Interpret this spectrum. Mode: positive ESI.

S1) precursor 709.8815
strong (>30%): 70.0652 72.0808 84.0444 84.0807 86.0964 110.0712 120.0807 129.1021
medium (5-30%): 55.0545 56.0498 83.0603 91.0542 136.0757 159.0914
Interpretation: Fragments with one fitting formula: 159.0914 C10H11N2+, 136.0757 C8H10NO+, 129.1021 C6H13N2O+, 120.0807 C8H10N+, 110.0712 C5H8N3+, 91.0542 C7H7+, 86.0964 C5H12N+, 84.0807 C5H10N+, 84.0444 C4H6NO+, 83.0603 C4H7N2+, 72.0808 C4H10N+, 70.0652 C4H8N+, 56.0498 C3H6N+, 55.0545 C4H7+. RT = 148 s

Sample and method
Organism or sample type: Mus musculus
Acquired on: Q Exactive
Preparation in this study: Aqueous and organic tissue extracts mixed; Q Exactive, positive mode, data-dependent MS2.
Method: Q Exactive, positive mode, ddMS2
Extract: aqueous and organic extracts mixed
Material: oesophagus tissue
Project: Mice GIMap Oesophagus Positive
